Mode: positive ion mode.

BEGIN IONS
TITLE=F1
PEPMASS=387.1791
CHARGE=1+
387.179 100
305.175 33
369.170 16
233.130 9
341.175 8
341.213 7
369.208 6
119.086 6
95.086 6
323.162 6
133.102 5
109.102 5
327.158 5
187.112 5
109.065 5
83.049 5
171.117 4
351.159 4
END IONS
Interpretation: By mass alone: 171.117 C13H15+, 119.086 C9H11+, 109.102 C8H13+, 109.065 C7H9O+, 95.086 C7H11+, 83.049 C5H7O+. Formula: undetermined. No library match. Observed at 6.8 min.

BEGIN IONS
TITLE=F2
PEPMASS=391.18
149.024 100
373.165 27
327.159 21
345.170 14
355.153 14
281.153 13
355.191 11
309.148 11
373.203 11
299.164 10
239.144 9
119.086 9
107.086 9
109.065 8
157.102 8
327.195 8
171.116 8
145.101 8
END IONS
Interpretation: Likely calcium adduct ion: CaC17H34NO4Cl+. Confidence 0.56. Observed at 6.4 min.

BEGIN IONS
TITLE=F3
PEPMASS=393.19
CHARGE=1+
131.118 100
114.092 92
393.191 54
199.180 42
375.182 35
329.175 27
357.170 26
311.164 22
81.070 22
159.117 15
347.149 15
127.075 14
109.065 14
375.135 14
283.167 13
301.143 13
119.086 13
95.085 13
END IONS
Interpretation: By mass alone: 159.117 C12H15+, 131.118 C6H15N2O+, 127.075 C7H11O2+, 119.086 C9H11+, 114.092 C6H12NO+, 109.065 C7H9O+, 95.085 C7H11+, 81.070 C6H9+. Formula: undetermined. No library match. Observed at 6.4 min.

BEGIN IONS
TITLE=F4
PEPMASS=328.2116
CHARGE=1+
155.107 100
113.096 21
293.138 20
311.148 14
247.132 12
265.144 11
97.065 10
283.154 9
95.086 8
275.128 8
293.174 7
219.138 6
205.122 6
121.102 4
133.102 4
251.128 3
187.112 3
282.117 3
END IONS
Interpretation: By mass alone: 155.107 C9H15O2+, 113.096 C7H13O+, 97.065 C6H9O+, 95.086 C7H11+. Formula: undetermined. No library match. Observed at 6.5 min.

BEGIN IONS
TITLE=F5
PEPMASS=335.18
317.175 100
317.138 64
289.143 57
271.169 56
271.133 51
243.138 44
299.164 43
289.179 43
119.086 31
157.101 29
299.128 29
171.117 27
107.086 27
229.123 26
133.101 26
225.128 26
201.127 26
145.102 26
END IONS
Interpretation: Likely calcium adduct ion: CaC14H33NO3S+. Confidence 0.58. Observed at 6.5 min.

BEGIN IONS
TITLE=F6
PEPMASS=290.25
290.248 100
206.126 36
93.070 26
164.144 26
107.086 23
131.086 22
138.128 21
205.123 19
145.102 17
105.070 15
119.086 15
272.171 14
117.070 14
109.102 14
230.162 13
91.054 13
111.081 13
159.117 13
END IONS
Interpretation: By mass alone: 164.144 C11H18N+, 159.117 C12H15+, 138.128 C9H16N+, 131.086 C10H11+, 109.102 C8H13+, 107.086 C8H11+, 105.070 C8H9+. Formula: undetermined. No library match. Observed at 7.0 min.

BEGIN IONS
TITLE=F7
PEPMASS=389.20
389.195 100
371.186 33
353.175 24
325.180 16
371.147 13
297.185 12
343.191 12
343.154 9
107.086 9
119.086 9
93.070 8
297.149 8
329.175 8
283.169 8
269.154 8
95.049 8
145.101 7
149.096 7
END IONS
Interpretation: By mass alone: 149.096 C10H13O+, 119.086 C9H11+, 107.086 C8H11+, 95.049 C6H7O+, 93.070 C7H9+. Formula: undetermined. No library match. Observed at 6.7 min.

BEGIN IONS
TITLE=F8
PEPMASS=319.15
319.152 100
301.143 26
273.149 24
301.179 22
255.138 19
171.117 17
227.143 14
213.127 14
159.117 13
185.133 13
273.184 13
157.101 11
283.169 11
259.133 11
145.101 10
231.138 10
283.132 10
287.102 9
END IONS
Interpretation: By mass alone: 159.117 C12H15+. Formula: undetermined. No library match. Observed at 6.7 min.

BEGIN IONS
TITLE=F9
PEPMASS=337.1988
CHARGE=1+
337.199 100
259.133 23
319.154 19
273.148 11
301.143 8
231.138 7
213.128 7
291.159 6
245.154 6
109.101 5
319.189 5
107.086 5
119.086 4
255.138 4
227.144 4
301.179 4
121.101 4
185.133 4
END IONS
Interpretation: By mass alone: 121.101 C9H13+, 119.086 C9H11+, 109.101 C8H13+, 107.086 C8H11+. Formula: undetermined. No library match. Observed at 6.9 min.

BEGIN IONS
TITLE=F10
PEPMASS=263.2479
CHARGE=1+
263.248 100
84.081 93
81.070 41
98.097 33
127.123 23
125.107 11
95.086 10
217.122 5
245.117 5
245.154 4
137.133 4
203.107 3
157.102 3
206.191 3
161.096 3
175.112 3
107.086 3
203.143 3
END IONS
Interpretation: By mass alone: 127.123 C7H15N2+, 125.107 C7H13N2+, 98.097 C6H12N+, 95.086 C7H11+, 84.081 C5H10N+, 81.070 C6H9+. Possible markers: 84.081 (lysine or pipecolate immonium). Formula: undetermined. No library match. Observed at 6.6 min.

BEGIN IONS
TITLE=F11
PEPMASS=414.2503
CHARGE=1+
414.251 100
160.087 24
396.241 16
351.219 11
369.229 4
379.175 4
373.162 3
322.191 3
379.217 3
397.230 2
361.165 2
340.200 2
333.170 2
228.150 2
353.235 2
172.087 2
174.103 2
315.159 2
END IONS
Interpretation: By mass alone: 174.103 C10H12N3+, 172.087 C10H10N3+, 160.087 C9H10N3+. Formula: undetermined. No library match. Observed at 6.5 min.

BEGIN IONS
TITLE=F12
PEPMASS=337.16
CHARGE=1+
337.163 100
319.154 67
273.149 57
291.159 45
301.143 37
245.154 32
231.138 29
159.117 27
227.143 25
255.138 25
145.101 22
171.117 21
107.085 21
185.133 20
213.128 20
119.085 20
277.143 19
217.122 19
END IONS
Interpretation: Likely calcium adduct ion: CaC13H31NO4S+. Confidence 0.57. Observed at 6.4 min.

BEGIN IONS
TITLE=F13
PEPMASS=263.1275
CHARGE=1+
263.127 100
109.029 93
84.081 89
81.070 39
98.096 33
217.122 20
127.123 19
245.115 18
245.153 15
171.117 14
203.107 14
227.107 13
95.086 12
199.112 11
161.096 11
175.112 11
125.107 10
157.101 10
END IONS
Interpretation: By mass alone: 171.117 C13H15+, 127.123 C7H15N2+, 125.107 C7H13N2+, 109.029 C6H5O2+, 98.096 C6H12N+, 95.086 C7H11+, 84.081 C5H10N+, 81.070 C6H9+. Possible markers: 84.081 (lysine or pipecolate immonium). Formula: undetermined. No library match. Observed at 6.6 min.

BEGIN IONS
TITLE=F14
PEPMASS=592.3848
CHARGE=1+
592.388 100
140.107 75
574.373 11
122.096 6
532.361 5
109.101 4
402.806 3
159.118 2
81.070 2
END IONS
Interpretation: By mass alone: 140.107 C8H14NO+, 122.096 C8H12N+, 109.101 C8H13+. Formula: undetermined. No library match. Observed at 7.0 min.

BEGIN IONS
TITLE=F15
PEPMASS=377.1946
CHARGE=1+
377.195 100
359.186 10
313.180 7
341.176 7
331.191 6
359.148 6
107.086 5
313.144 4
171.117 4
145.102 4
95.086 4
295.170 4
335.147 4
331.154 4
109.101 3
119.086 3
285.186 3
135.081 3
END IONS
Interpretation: By mass alone: 171.117 C13H15+, 135.081 C9H11O+, 119.086 C9H11+, 109.101 C8H13+, 107.086 C8H11+, 95.086 C7H11+. Formula: undetermined. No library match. Observed at 7.0 min.

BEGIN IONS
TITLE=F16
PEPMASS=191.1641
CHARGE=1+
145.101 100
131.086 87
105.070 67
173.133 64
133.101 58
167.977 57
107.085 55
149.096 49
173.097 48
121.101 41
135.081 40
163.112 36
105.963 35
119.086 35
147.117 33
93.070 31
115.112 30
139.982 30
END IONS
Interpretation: By mass alone: 115.112 C7H15O+. Formula: undetermined. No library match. Observed at 6.8 min.

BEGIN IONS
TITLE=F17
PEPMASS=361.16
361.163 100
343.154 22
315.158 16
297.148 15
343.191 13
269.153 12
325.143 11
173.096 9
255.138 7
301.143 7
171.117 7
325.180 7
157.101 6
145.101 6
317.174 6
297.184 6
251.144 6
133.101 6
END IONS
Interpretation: By mass alone: 171.117 C13H15+. Formula: undetermined. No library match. Observed at 6.6 min.

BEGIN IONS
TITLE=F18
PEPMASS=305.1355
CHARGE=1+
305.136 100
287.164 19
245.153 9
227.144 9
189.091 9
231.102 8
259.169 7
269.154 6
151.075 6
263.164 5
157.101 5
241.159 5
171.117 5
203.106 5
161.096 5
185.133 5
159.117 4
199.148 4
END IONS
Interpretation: By mass alone: 159.117 C12H15+. Formula: undetermined. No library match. Observed at 6.8 min.

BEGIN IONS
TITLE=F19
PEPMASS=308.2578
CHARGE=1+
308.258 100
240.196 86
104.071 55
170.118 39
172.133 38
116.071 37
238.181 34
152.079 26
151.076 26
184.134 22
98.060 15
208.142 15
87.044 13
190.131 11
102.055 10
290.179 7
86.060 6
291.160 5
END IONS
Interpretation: By mass alone: 172.133 C9H18NO2+, 170.118 C9H16NO2+, 151.076 C9H11O2+, 116.071 C5H10NO2+, 104.071 C4H10NO2+, 102.055 C4H8NO2+, 98.060 C5H8NO+, 87.044 C4H7O2+, 86.060 C4H8NO+. Formula: undetermined. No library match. Observed at 7.0 min.

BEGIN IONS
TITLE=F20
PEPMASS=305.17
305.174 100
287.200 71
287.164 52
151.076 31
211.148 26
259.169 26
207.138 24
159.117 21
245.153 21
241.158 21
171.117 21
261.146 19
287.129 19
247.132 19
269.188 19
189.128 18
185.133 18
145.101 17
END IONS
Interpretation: Likely calcium adduct ion: CaC13H31NO2S+. Confidence 0.52. Observed at 6.7 min.

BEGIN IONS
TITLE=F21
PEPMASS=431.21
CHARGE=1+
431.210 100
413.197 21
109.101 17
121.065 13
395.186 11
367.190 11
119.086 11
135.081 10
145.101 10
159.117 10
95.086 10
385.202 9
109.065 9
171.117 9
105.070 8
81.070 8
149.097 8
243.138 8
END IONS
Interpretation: By mass alone: 171.117 C13H15+, 159.117 C12H15+, 149.097 C10H13O+, 135.081 C9H11O+, 121.065 C8H9O+, 119.086 C9H11+, 109.101 C8H13+, 109.065 C7H9O+, 105.070 C8H9+, 95.086 C7H11+, 81.070 C6H9+. Formula: undetermined. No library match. Observed at 6.9 min.

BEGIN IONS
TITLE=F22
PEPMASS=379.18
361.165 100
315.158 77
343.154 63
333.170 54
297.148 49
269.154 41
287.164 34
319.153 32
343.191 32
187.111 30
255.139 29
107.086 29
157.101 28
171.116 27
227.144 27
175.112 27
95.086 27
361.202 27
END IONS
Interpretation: Likely calcium adduct ion: CaC16H34NO4Cl+. Confidence 0.54. Observed at 6.7 min.

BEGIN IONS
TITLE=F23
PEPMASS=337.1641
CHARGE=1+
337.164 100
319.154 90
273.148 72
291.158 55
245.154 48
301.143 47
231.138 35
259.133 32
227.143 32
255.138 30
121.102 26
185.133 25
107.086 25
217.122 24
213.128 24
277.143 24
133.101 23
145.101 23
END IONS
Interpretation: By mass alone: 121.102 C9H13+, 107.086 C8H11+. Formula: undetermined. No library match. Observed at 6.6 min.

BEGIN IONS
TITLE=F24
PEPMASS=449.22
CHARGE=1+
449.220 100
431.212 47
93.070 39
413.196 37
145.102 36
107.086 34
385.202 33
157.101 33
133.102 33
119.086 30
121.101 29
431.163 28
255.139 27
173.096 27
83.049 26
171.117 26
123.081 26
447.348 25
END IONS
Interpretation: By mass alone: 171.117 C13H15+, 123.081 C8H11O+, 121.101 C9H13+, 119.086 C9H11+, 107.086 C8H11+, 93.070 C7H9+, 83.049 C5H7O+. Formula: undetermined. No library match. Observed at 6.8 min.

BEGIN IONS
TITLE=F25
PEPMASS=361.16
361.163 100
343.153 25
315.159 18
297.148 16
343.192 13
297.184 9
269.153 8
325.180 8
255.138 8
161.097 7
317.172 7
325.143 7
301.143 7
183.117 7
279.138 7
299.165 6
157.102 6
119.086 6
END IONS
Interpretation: Likely calcium adduct ion: CaC15H31NO4S+. Confidence 0.56. Observed at 6.9 min.

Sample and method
Source given for the study: environmental samples
MS platform: Q Exactive
Sample: extract: PPL solid-phase extraction, methanol elution; material: seawater dissolved organic matter; latitude and longitude as deposited: 34.85 N, 121.51 W; method: C18 reverse phase, positive ESI, Q Exactive
Title: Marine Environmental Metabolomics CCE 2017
